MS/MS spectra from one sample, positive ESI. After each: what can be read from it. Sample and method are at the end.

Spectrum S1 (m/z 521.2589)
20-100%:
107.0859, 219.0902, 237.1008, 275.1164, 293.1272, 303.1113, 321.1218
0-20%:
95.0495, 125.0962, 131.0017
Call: Low-mass fragments fit 125.0962 C8H13O+, 107.0859 C8H11+, 95.0495 C6H7O+. No confident formula. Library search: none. It comes off at 3.9 min.

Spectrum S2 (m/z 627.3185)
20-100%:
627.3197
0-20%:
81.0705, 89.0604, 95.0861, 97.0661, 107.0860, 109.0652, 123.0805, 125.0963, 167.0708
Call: Low-mass fragments fit 125.0963 C8H13O+, 109.0652 C7H9O+, 107.0860 C8H11+, 95.0861 C7H11+, 89.0604 C4H9O2+, 81.0705 C6H9+. Possible markers: 89.0604 (polyethylene glycol unit). No confident formula. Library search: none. It comes off at 4.1 min.

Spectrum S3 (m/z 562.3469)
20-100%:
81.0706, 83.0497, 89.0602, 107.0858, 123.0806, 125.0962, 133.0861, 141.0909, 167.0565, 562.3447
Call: Low-mass fragments fit 167.0565 C6H7N4O2+, 133.0861 C6H13O3+, 125.0962 C8H13O+, 107.0858 C8H11+, 89.0602 C4H9O2+, 83.0497 C5H7O+, 81.0706 C6H9+. Possible markers: 133.0861 (polyethylene glycol unit), 89.0602 (polyethylene glycol unit). No confident formula. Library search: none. It comes off at 4.1 min.

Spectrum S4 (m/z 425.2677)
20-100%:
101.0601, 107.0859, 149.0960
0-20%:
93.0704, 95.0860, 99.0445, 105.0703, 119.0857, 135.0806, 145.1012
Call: Candidate ion formulas, none certain: C27H37O4+, score 0.77. Top candidate: [M+H]+ of C27H36O4. Under C27H37O4+: assigned ions: 149.0960 C10H13O+, 145.1012 C11H13+, 119.0857 C9H11+, 107.0859 C8H11+, 105.0703 C8H9+, 101.0601 C5H9O2+, 99.0445 C5H7O2+, 95.0860 C7H11+, 93.0704 C7H9+. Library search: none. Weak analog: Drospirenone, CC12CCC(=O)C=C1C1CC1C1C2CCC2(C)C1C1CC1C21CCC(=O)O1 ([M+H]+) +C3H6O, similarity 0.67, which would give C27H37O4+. It comes off at 4.0 min.

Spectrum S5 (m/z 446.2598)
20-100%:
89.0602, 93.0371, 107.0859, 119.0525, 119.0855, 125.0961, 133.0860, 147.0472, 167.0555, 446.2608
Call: Low-mass fragments fit 133.0860 C6H13O3+, 125.0961 C8H13O+, 119.0855 C9H11+, 107.0859 C8H11+, 89.0602 C4H9O2+. Possible markers: 133.0860 (polyethylene glycol unit), 89.0602 (polyethylene glycol unit). No confident formula. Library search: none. It comes off at 4.0 min.

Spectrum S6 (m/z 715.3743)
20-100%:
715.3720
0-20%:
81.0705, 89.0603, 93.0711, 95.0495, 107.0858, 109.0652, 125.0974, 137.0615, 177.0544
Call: Low-mass fragments fit 109.0652 C7H9O+, 107.0858 C8H11+, 95.0495 C6H7O+, 89.0603 C4H9O2+, 81.0705 C6H9+. Possible markers: 89.0603 (polyethylene glycol unit). No confident formula. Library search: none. It comes off at 4.2 min.

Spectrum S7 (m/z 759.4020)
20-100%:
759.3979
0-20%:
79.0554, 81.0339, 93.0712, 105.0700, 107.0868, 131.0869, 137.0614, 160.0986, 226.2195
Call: Low-mass fragments fit 105.0700 C8H9+, 81.0339 C5H5O+. No confident formula. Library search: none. It comes off at 4.2 min.

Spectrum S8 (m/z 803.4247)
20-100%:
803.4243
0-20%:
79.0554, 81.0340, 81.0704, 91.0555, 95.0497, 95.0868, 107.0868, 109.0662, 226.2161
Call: Low-mass fragments fit 95.0497 C6H7O+, 81.0704 C6H9+, 81.0340 C5H5O+. No confident formula. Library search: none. It comes off at 4.2 min.

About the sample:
Listed for the study as a whole: Homo sapiens, environmental samples
Acquired on: Orbitrap (Q-Exactive)
Preparation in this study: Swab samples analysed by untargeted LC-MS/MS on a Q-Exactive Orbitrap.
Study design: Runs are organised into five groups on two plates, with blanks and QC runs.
Sample: material: swab
MassIVE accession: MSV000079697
